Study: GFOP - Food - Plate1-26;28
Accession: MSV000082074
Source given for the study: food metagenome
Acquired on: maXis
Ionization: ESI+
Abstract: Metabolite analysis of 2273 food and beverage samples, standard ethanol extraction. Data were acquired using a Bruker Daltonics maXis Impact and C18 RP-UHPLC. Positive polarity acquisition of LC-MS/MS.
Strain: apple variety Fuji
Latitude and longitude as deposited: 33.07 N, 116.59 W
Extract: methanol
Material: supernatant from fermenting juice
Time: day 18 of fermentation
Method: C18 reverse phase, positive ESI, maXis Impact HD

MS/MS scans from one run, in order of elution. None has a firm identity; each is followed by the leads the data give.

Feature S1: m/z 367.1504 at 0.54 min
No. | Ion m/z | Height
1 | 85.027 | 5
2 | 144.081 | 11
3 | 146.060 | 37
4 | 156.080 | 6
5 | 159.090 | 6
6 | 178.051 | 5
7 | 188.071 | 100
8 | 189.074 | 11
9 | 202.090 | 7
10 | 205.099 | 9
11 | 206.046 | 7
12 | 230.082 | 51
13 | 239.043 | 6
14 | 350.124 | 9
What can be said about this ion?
Tentatively 1-beta-D-Glucopyranosyl-L-tryptophan, NC(Cc1cn(C2OC(CO)C(O)C(O)C2O)c2ccccc12)C(=O)O or a related isomer (C17H22N2O7, [M+H]+).
Ranked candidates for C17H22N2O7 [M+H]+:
  29% Tryptophan 2-C-mannoside, NC(Cc1c(C2OC(CO)C(O)C(O)C2O)[nH]c2ccccc12)C(=O)O
  9% 1-beta-D-Glucopyranosyl-L-tryptophan, NC(Cc1cn(C2OC(CO)C(O)C(O)C2O)c2ccccc12)C(=O)O
  4% NC(Cc1c[nH]c2ccccc12)C(=O)OC1C(O)OC(CO)C(O)C1O
  58% other
Peak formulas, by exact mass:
  144.081 C10H10N+
  146.060 C9H8NO+
  178.051 C9H8NO3+
  188.071 C11H10NO2+
  206.046 C10H8NO4+
  230.082 C13H12NO3+
  350.124 C17H20NO7+ loss of NH3

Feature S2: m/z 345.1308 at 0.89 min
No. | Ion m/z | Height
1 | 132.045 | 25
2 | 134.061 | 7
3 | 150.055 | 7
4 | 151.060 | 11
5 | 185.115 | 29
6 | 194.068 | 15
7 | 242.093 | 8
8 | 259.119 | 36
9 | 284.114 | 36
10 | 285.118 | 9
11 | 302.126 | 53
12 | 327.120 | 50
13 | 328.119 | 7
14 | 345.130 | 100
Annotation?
Losses from the precursor: H2O to 327.120, HNCO to 302.126. No formula scored well. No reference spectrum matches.

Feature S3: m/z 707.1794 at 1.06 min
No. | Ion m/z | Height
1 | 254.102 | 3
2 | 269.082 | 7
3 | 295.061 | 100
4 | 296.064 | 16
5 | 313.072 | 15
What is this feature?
Tentatively O=C(OC1CC(O)(C(=O)O)CC(O)C1O)C1=Cc2cc(O)c(O)cc2C(c2ccc(O)c(O)c2)C1C(=O)OC1CC(O)(C(=O)O)CC(O)C1O (C32H34O18, [M+H]+). Likely class: Aryltetralin lignans.
Ranked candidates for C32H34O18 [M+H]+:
  51% O=C(OC1CC(O)(C(=O)O)CC(O)C1O)C1=Cc2cc(O)c(O)cc2C(c2ccc(O)c(O)c2)C1C(=O)OC1CC(O)(C(=O)O)CC(O)C1O
  4% O=C(C=Cc1cc(O)c2c(c1)C(c1ccc(O)c(O)c1)C(C(=O)OC1CC(O)(C(=O)O)CC(O)C1O)O2)OC1CC(O)(C(=O)O)CC(O)C1O
  4% O=C(C=Cc1ccc(O)c2c1C(C(=O)OC1CC(O)(C(=O)O)CC(O)C1O)C(c1ccc(O)c(O)c1)O2)OC1CC(O)(C(=O)O)CC(O)C1O
  3% O=C(C=Cc1cc(O)c2c(c1)C(C(=O)OC1CC(O)(C(=O)O)CC(O)C1O)C(c1ccc(O)c(O)c1)O2)OC1CC(O)(C(=O)O)CC(O)C1O
  38% other
Peak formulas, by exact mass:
  269.082 C16H13O4+
  295.061 C17H11O5+
  313.072 C17H13O6+

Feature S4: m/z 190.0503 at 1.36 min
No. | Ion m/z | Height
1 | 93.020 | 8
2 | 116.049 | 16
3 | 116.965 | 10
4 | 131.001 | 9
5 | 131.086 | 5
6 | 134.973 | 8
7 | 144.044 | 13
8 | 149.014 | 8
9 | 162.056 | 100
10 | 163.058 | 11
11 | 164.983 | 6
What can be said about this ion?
Tentative composition C10H8NO3+. The call may need more than this one scan.
Ranked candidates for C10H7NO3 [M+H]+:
  20% Kynurenic acid, O=C(O)c1cc(=O)c2ccccc2[nH]1
  5% 8-hydroxy-2-quinolinecarboxylic acid, O=C(O)c1ccc2cccc(O)c2n1
  75% other
Peak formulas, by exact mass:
  116.049 C8H6N+ loss of C2H2O3
  144.044 C9H6NO+ loss of CH2O2
  162.056 C9H8NO2+ loss of CO

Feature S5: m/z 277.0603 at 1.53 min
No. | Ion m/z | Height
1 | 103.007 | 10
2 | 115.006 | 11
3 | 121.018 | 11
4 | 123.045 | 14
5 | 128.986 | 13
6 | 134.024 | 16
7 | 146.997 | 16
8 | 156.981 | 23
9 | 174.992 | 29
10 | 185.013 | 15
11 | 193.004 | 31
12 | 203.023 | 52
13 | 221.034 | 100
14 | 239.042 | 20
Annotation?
Reads as metal adduct ion.

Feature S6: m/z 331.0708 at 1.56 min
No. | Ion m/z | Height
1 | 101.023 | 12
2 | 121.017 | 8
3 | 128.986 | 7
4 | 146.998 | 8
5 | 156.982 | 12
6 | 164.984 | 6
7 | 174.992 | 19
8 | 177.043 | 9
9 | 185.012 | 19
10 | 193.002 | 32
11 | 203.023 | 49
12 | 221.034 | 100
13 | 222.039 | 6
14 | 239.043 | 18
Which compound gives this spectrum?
Reads as metal adduct ion.

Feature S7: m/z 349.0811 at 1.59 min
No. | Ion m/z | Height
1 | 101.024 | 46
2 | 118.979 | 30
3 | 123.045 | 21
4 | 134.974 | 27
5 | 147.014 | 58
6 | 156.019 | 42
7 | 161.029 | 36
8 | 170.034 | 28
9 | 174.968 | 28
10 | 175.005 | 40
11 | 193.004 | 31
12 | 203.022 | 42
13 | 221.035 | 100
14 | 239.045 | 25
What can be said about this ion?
Losses from the precursor: C6H10O4 to 203.022. Low-mass fragments fit 123.045 C7H7O2+, 101.024 C4H5O3+. No formula scored well. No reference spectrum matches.

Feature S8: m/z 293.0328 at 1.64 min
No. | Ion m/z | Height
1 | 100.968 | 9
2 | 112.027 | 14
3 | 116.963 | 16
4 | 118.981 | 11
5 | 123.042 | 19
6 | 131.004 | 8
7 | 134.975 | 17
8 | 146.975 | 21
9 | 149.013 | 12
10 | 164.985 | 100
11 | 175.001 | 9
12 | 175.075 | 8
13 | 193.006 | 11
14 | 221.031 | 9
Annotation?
Reads as metal adduct ion.

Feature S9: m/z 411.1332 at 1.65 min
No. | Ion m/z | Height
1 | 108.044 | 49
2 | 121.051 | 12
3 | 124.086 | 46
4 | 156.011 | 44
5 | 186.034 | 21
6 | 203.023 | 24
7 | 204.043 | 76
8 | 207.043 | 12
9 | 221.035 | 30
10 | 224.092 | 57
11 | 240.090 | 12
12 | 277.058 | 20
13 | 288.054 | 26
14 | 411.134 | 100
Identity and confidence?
C17H23N4O6S+; most likely C17H22N4O6S as [M+H]+. No structure assigned.
Ranked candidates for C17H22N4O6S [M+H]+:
  16% Cc1cc(C)nc(NS(=O)(=O)c2ccc(NC3OCC(O)C(O)C3O)cc2)n1 (in silico)
  4% Cc1cc(C)nc(NS(=O)(=O)c2ccc(NC3OC(CO)C(O)C3O)cc2)n1 (in silico)
  80% other
Peak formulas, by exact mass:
  108.044 C6H6NO+
  121.051 C5H5N4+
  156.011 C6H6NO2S+
  203.023 C5H7N4O3S+
  224.092 C11H14NO4+
  240.090 C8H18NO5S+
  277.058 C11H9N4O5+
  288.054 C11H14NO6S+
  411.134 precursor

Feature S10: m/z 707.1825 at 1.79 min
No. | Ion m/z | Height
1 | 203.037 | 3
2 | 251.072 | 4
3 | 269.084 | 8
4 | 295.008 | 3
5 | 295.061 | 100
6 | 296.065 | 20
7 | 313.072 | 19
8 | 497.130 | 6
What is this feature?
Tentatively O=C(OC1CC(O)(C(=O)O)CC(O)C1O)C1=Cc2cc(O)c(O)cc2C(c2ccc(O)c(O)c2)C1C(=O)OC1CC(O)(C(=O)O)CC(O)C1O (C32H34O18, [M+H]+). Likely class: Aryltetralin lignans.
Ranked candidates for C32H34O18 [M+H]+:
  50% O=C(OC1CC(O)(C(=O)O)CC(O)C1O)C1=Cc2cc(O)c(O)cc2C(c2ccc(O)c(O)c2)C1C(=O)OC1CC(O)(C(=O)O)CC(O)C1O
  4% O=C(C=Cc1cc(O)c2c(c1)C(c1ccc(O)c(O)c1)C(C(=O)OC1CC(O)(C(=O)O)CC(O)C1O)O2)OC1CC(O)(C(=O)O)CC(O)C1O
  4% O=C(C=Cc1ccc(O)c2c1C(C(=O)OC1CC(O)(C(=O)O)CC(O)C1O)C(c1ccc(O)c(O)c1)O2)OC1CC(O)(C(=O)O)CC(O)C1O
  3% O=C(C=Cc1cc(O)c2c(c1)C(C(=O)OC1CC(O)(C(=O)O)CC(O)C1O)C(c1ccc(O)c(O)c1)O2)OC1CC(O)(C(=O)O)CC(O)C1O
  39% other
Peak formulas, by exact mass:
  295.061 C17H11O5+
  313.072 C17H13O6+
  497.130 C22H25O13+

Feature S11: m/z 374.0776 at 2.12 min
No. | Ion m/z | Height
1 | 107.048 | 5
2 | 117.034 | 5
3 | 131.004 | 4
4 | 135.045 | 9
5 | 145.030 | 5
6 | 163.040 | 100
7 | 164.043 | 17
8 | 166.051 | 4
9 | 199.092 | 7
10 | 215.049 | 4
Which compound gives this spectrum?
No formula scored well. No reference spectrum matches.

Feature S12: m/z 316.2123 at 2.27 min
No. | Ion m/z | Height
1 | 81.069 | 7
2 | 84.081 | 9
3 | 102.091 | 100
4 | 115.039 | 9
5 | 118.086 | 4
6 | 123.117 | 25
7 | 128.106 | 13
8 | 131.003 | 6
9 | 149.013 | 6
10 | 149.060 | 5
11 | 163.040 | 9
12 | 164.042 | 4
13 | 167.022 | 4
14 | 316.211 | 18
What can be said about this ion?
C16H30NO5+; most likely C16H29NO5 as [M+H]+. No structure assigned.
Ranked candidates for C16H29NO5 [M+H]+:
  11% COC(=O)CCC(=O)OCCN1C(C)(C)CC(O)CC1(C)C
  3% CC1(C)CC(OC(=O)CCCC(=O)O)CC(C)(C)N1CCO (in silico)
  3% COC(=O)CCC(=O)OC1CC(C)(C)N(CCO)C(C)(C)C1 (in silico)
  83% other
Peak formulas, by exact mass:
  84.081 C5H10N+
  102.091 C5H12NO+
  115.039 C5H7O3+
  123.117 C9H15+
  149.060 C9H9O2+
  316.211 precursor

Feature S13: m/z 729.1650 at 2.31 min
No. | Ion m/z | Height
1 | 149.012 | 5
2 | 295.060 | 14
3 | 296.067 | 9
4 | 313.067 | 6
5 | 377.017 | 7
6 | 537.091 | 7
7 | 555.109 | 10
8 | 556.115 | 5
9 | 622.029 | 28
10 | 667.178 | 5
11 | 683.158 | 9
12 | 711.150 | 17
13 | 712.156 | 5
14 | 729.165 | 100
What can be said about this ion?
Tentative composition C32H34NaO18+. A better scan would help confirm this.
Ranked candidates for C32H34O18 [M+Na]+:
  7% O=C(OC1CC(O)(C(=O)O)CC(O)C1O)C1=Cc2cc(O)c(O)cc2C(c2ccc(O)c(O)c2)C1C(=O)OC1CC(O)(C(=O)O)CC(O)C1O
  4% O=C(C=Cc1cc(O)c2c(c1)C(c1ccc(O)c(O)c1)C(C(=O)OC1CC(O)(C(=O)O)CC(O)C1O)O2)OC1CC(O)(C(=O)O)CC(O)C1O
  4% O=C(C=Cc1ccc(O)c2c1C(C(=O)OC1CC(O)(C(=O)O)CC(O)C1O)C(c1ccc(O)c(O)c1)O2)OC1CC(O)(C(=O)O)CC(O)C1O
  3% O=C(C=Cc1ccc(O)c(O)c1-c1c(C=CC(=O)OC2CC(O)(C(=O)O)CC(O)C2O)ccc(O)c1O)OC1CC(O)(C(=O)O)CC(O)C1O
  3% O=C(C=Cc1cc(O)c2c(c1)C(C(=O)OC1CC(O)(C(=O)O)CC(O)C1O)C(c1ccc(O)c(O)c1)O2)OC1CC(O)(C(=O)O)CC(O)C1O
  79% other
Peak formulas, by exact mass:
  377.017 C7H14NaO16+
  537.091 C23H21O15+
  555.109 C25H24NaO13+
  683.158 C31H32NaO16+ loss of CH2O2
  729.165 precursor

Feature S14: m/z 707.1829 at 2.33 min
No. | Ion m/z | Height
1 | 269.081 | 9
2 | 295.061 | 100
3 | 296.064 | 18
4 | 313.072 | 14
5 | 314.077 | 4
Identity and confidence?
Tentatively O=C(OC1CC(O)(C(=O)O)CC(O)C1O)C1=Cc2cc(O)c(O)cc2C(c2ccc(O)c(O)c2)C1C(=O)OC1CC(O)(C(=O)O)CC(O)C1O (C32H34O18, [M+H]+). Likely class: Aryltetralin lignans.
Ranked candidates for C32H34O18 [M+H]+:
  51% O=C(OC1CC(O)(C(=O)O)CC(O)C1O)C1=Cc2cc(O)c(O)cc2C(c2ccc(O)c(O)c2)C1C(=O)OC1CC(O)(C(=O)O)CC(O)C1O
  4% O=C(C=Cc1cc(O)c2c(c1)C(c1ccc(O)c(O)c1)C(C(=O)OC1CC(O)(C(=O)O)CC(O)C1O)O2)OC1CC(O)(C(=O)O)CC(O)C1O
  4% O=C(C=Cc1ccc(O)c2c1C(C(=O)OC1CC(O)(C(=O)O)CC(O)C1O)C(c1ccc(O)c(O)c1)O2)OC1CC(O)(C(=O)O)CC(O)C1O
  3% O=C(C=Cc1cc(O)c2c(c1)C(C(=O)OC1CC(O)(C(=O)O)CC(O)C1O)C(c1ccc(O)c(O)c1)O2)OC1CC(O)(C(=O)O)CC(O)C1O
  38% other
Peak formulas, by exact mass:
  269.081 C16H13O4+
  295.061 C17H11O5+
  313.072 C17H13O6+

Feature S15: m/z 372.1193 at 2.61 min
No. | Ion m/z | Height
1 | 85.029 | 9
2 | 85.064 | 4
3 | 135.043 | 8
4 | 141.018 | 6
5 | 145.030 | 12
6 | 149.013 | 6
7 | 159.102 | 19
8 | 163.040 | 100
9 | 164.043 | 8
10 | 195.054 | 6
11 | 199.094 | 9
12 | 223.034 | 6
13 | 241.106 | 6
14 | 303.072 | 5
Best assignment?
Low-mass fragments fit 159.102 C8H15O3+, 85.029 C4H5O2+. No formula scored well. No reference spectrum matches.

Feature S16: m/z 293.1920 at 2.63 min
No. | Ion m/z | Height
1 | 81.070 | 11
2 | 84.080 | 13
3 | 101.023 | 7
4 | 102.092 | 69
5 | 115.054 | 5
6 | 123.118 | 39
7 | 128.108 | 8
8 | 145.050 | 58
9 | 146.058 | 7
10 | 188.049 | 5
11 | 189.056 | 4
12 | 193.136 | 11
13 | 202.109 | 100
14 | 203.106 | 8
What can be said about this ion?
Low-mass fragments fit 123.118 C9H15+, 115.054 C9H7+, 81.070 C6H9+. No formula scored well. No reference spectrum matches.

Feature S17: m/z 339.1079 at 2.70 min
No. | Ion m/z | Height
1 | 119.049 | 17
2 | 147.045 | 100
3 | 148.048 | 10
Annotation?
Tentatively 4-P-Coumaroylquinic acid, O=C(C=Cc1ccc(O)cc1)OC1C(O)CC(O)(C(=O)O)CC1O or a related isomer (C16H18O8, [M+H]+).
Ranked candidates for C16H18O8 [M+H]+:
  30% O=C(C=Cc1ccc(O)cc1)OC1CC(O)(C(=O)O)CC(O)C1O
  12% 4-P-Coumaroylquinic acid, O=C(C=Cc1ccc(O)cc1)OC1C(O)CC(O)(C(=O)O)CC1O
  58% other
Peak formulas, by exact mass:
  119.049 C8H7O+
  147.045 C9H7O2+

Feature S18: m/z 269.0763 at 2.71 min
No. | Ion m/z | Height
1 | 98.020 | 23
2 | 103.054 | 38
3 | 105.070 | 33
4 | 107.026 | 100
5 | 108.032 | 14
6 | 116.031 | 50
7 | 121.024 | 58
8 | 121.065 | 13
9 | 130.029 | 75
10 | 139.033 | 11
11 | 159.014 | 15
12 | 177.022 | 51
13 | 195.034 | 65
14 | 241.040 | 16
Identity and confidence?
Low-mass fragments fit 103.054 C8H7+. No formula scored well. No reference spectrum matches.

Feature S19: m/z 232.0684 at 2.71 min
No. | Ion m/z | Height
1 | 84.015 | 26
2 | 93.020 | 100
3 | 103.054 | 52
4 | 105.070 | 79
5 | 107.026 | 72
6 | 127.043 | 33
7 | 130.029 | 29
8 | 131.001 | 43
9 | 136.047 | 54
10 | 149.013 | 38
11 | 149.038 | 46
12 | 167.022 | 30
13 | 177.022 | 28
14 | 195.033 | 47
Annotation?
No formula scored well. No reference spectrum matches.

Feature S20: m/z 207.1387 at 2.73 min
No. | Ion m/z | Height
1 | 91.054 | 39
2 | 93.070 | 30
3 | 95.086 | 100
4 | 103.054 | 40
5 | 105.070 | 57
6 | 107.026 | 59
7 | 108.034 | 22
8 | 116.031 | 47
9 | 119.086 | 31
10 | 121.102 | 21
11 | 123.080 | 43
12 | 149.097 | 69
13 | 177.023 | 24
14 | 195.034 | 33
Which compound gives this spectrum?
C13H19O2+; most likely C13H18O2 as [M+H]+. No structure assigned.
Ranked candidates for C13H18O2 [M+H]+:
  6% 4-Oxo-b-ionone, CC(=O)C=CC1=C(C)C(=O)CCC1(C)C
  4% 3,5,5-trimethyl-4-[(E)-3-oxobut-1-enyl]cyclohex-3-en-1-one, CC(=O)C=CC1=C(C)CC(=O)CC1(C)C
  90% other
Peak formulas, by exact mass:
  91.054 C7H7+
  93.070 C7H9+
  95.086 C7H11+
  103.054 C8H7+
  105.070 C8H9+
  119.086 C9H11+ loss of C4H8O2
  121.102 C9H13+ loss of C4H6O2
  123.080 C8H11O+ loss of C5H8O
  149.097 C10H13O+ loss of C3H6O

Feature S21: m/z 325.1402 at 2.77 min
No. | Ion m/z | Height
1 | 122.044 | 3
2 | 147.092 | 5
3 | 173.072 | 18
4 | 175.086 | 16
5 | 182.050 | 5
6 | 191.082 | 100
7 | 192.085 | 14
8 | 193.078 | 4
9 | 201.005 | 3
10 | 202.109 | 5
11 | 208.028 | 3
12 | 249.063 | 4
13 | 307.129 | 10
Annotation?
[M+H]+ of C15H20N2O6, probably Quinoxalinedione + 2Methyl +, Cc1cc2[nH]c(=O)c(=O)n(CC(O)C(O)C(O)CO)c2cc1C. Likely class: Diazanaphthalenes.
Ranked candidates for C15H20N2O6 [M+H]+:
  76% Quinoxalinedione + 2Methyl +, Cc1cc2[nH]c(=O)c(=O)n(CC(O)C(O)C(O)CO)c2cc1C
  5% Cc1cc2[nH]c(=O)c(=O)[nH]c2c(CC(O)C(O)C(O)CO)c1C
  19% other
Peak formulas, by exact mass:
  147.092 C9H11N2+
  173.072 C10H9N2O+
  175.086 C10H11N2O+
  191.082 C10H11N2O2+ (*n1c(=O)c(=O)[nH]c2cc(C)c(C)cc21)
  307.129 C15H19N2O5+ loss of H2O

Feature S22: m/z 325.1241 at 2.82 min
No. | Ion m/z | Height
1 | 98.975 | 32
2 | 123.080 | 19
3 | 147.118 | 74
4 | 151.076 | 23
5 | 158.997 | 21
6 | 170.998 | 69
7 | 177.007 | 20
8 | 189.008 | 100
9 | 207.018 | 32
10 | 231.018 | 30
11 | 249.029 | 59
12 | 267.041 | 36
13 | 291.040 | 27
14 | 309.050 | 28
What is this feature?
Reads as metal adduct ion.

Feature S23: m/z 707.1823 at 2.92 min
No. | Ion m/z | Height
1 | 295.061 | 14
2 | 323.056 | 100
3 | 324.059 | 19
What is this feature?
Tentative composition C32H35O18+.
Peak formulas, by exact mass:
  295.061 C17H11O5+
  323.056 C18H11O6+

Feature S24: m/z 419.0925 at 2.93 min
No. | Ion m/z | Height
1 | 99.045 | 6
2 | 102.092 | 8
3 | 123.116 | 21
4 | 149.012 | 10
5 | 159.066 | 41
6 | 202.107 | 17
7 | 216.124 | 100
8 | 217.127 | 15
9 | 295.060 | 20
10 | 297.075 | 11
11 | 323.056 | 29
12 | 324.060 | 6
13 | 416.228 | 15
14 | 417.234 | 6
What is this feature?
Low-mass fragments fit 123.116 C9H15+, 102.092 C5H12NO+, 99.045 C5H7O2+. No formula scored well. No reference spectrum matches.

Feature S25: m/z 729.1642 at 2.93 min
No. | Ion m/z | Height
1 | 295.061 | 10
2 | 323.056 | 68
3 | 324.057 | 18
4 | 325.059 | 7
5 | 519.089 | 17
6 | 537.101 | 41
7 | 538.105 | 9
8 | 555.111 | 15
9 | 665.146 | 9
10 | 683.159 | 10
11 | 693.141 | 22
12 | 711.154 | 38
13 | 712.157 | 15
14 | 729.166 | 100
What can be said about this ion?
Tentative composition C32H34NaO18+.
Ranked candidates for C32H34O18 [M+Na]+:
  14% O=C(OC1CC(O)(C(=O)O)CC(O)C1O)C1=Cc2cc(O)c(O)cc2C(c2ccc(O)c(O)c2)C1C(=O)OC1CC(O)(C(=O)O)CC(O)C1O
  7% O=C(C=Cc1cc(O)c2c(c1)C(C(=O)OC1CC(O)(C(=O)O)CC(O)C1O)C(c1ccc(O)c(O)c1)O2)OC1CC(O)(C(=O)O)CC(O)C1O
  5% O=C(C=Cc1cc(O)c2c(c1)C(c1ccc(O)c(O)c1)C(C(=O)OC1CC(O)(C(=O)O)CC(O)C1O)O2)OC1CC(O)(C(=O)O)CC(O)C1O
  4% O=C(C=Cc1cc(O)c(O)c(-c2cc(C=CC(=O)OC3CC(O)(C(=O)O)CC(O)C3O)cc(O)c2O)c1)OC1CC(O)(C(=O)O)CC(O)C1O
  3% O=C(C=Cc1ccc(O)c2c1C(C(=O)OC1CC(O)(C(=O)O)CC(O)C1O)C(c1ccc(O)c(O)c1)O2)OC1CC(O)(C(=O)O)CC(O)C1O
  67% other
Peak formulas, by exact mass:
  295.061 C17H11O5+
  323.056 C18H11O6+
  519.089 C25H20NaO11+
  537.101 C25H22NaO12+
  555.111 C25H24NaO13+
  665.146 C31H30NaO15+ loss of CH2O2 + H2O
  683.159 C31H32NaO16+ loss of CH2O2
  711.154 C32H32NaO17+ loss of H2O
  729.166 precursor

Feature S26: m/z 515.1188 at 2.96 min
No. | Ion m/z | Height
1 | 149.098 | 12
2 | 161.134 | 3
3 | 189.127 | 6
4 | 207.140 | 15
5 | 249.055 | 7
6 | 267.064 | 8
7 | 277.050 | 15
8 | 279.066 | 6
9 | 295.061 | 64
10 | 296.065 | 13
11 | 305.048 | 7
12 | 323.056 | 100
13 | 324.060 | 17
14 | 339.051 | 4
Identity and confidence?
C25H23O12+; most likely C25H22O12 as [M+H]+. No structure assigned.
Peak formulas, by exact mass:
  189.127 C13H17O+
  249.055 C16H9O3+
  277.050 C17H9O4+
  279.066 C17H11O4+
  295.061 C17H11O5+
  323.056 C18H11O6+

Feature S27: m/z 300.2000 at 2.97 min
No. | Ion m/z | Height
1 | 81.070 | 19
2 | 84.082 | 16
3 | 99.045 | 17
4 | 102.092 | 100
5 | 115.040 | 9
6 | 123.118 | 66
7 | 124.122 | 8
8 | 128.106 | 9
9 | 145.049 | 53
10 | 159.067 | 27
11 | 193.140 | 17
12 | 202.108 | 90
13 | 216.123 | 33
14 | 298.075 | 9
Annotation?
Reads as magnesium adduct ion (MgC12H31NO4Na+).

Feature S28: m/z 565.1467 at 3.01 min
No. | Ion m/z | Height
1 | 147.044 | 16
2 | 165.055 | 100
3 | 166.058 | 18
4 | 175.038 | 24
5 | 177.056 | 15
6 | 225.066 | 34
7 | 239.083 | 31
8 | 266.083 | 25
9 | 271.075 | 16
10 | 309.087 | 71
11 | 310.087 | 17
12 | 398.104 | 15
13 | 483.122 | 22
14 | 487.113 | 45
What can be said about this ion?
Tentative formulas, best first: C28H25N2O11+ 0.12. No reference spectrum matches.

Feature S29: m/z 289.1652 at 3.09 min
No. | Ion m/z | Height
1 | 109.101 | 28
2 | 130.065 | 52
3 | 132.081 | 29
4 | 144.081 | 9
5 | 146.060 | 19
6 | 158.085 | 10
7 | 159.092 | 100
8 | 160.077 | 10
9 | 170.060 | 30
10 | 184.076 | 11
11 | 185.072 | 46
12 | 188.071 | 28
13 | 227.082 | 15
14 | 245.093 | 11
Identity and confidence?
Losses from the precursor: C6H12O6 to 109.101. Low-mass fragments fit 159.092 C10H11N2+, 144.081 C10H10N+, 132.081 C9H10N+, 130.065 C9H8N+, 109.101 C8H13+. Possible markers: 159.092 (tryptophan immonium), 130.065 (indole methylene). No formula scored well. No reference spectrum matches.
